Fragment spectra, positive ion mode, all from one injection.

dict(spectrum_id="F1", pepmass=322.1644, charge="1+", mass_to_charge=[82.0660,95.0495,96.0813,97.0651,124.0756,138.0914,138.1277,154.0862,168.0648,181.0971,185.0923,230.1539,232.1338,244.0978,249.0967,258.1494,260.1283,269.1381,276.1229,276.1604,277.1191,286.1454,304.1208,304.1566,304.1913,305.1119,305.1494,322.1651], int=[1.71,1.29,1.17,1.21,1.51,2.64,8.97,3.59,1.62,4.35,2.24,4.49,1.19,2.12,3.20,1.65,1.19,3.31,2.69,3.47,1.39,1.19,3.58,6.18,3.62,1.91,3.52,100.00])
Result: Likely formula C17H23NO5 ([M+H]+, ion C17H24NO5+). It comes off at 197 s.
Peak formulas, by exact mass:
m/z 322.1651 C17H24NO5+ precursor
m/z 286.1454 C17H20NO3+ loss of 2 H2O
m/z 276.1604 C16H22NO3+ loss of CH2O2
m/z 276.1229 C15H18NO4+ loss of C2H6O
m/z 269.1381 C14H21O5+ loss of C3H3N
m/z 260.1283 C15H18NO3+ loss of C2H6O2
m/z 258.1494 C16H20NO2+ loss of CH2O2 + H2O
m/z 244.0978 C14H14NO3+ loss of C3H10O2
m/z 232.1338 C14H18NO2+ loss of C3H6O3
m/z 230.1539 C15H20NO+ loss of C2H4O4
m/z 154.0862 C8H12NO2+
m/z 138.1277 C9H16N+
m/z 138.0914 C8H12NO+
m/z 124.0756 C7H10NO+
m/z 97.0651 C6H9O+
m/z 96.0813 C6H10N+
m/z 95.0495 C6H7O+
m/z 82.0660 C5H8N+

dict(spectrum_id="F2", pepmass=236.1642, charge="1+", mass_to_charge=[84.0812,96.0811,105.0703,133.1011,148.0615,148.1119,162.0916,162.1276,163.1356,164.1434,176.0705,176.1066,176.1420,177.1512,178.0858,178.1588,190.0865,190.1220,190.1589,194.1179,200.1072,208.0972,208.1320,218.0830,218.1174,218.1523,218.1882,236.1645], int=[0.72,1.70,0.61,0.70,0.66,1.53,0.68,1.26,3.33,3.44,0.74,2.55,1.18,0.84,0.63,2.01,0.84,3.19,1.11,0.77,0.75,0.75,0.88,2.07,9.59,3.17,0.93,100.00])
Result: The ion is C14H22NO2+. It comes off at 198 s.

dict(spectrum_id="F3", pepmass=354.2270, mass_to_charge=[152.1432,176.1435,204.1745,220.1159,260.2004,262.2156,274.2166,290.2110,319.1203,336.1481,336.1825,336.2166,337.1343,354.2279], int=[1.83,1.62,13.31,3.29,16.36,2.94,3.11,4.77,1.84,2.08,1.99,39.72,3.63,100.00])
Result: Likely formula C19H31NO5 ([M+H]+, ion C19H32NO5+). It comes off at 190 s.

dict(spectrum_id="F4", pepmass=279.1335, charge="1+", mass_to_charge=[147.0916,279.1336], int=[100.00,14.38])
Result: [M+H]+ of C14H18N2O4, probably alpha-ribazole, Cc1cc2ncn(C3OC(CO)C(O)C3O)c2cc1C. Class: Nucleoside and nucleotide analogues. It comes off at 194 s.
Ranked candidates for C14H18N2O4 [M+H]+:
alpha-ribazole, Cc1cc2ncn(C3OC(CO)C(O)C3O)c2cc1C, p=0.81
not listed, p=0.19
Peak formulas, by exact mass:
m/z 279.1336 C14H19N2O4+ precursor
m/z 147.0916 C9H11N2+ (piece *n1cnc2cc(C)c(C)cc21)

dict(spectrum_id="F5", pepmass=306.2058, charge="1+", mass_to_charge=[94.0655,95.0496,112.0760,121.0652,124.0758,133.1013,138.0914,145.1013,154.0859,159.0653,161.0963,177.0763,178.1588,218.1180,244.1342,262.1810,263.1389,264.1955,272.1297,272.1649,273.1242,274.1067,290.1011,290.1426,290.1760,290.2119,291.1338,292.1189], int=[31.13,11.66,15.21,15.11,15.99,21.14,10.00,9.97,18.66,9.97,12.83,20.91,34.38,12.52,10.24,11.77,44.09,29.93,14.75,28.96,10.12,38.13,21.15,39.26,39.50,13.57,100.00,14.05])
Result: Best ion formula, uncertain: C18H28NO3+. This scan alone may not settle the call. It comes off at 195 s.

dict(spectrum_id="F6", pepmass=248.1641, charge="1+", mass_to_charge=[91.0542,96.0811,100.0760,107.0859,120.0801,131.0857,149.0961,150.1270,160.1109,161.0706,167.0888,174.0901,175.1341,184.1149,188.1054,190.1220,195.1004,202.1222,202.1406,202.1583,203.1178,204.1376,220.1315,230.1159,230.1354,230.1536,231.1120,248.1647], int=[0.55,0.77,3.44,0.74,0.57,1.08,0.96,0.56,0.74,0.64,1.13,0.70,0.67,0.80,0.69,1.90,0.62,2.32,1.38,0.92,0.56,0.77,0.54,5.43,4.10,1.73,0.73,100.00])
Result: The ion is C15H22NO2+. This scan alone may not settle the call. It comes off at 196 s.

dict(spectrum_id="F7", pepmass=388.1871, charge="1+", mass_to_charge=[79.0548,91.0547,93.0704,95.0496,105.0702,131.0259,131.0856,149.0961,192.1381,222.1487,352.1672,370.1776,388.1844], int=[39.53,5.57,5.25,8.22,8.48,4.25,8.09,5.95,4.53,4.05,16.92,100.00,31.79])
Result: Neutral losses: H2O to 370.1776, 2 H2O to 352.1672. Fragments with one fitting formula: 149.0961 C10H13O+, 131.0856 C10H11+, 105.0702 C8H9+, 95.0496 C6H7O+, 93.0704 C7H9+, 91.0547 C7H7+, 79.0548 C6H7+. Ranked ion formulas (unconfirmed): C18H31NO6P+ (93% of fragment height). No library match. It comes off at 197 s.

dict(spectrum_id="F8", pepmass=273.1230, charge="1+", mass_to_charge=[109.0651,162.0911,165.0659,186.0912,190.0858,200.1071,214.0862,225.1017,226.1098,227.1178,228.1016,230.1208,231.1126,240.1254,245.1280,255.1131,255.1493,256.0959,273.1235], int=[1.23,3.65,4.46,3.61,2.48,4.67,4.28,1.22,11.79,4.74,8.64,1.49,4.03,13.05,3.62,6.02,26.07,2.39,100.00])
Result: The ion is C15H17N2O3+. It comes off at 196 s.
Peak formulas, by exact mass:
m/z 273.1235 C15H17N2O3+ precursor
m/z 255.1131 C15H15N2O2+ loss of H2O
m/z 231.1126 C13H15N2O2+ loss of C2H2O
m/z 228.1016 C14H14NO2+ loss of CH3NO
m/z 227.1178 C14H15N2O+ loss of CH2O2
m/z 226.1098 C14H14N2O+•
m/z 214.0862 C13H12NO2+ loss of C2H5NO
m/z 200.1071 C13H14NO+ loss of C2H3NO2
m/z 190.0858 C11H12NO2+ loss of C4H5NO
m/z 186.0912 C12H12NO+ loss of C3H5NO2
m/z 165.0659 C8H9N2O2+
m/z 162.0911 C10H12NO+
m/z 109.0651 C7H9O+

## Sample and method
Source given for the study: environmental samples
Mass spectrometer: Q Exactive
Run details: setting: coastal seawater pier; storage ph: 7; time: 20 h; material: seawater extracted on PPL resin; dose: 0 ng; treatment: xenobiotic mix spike
Data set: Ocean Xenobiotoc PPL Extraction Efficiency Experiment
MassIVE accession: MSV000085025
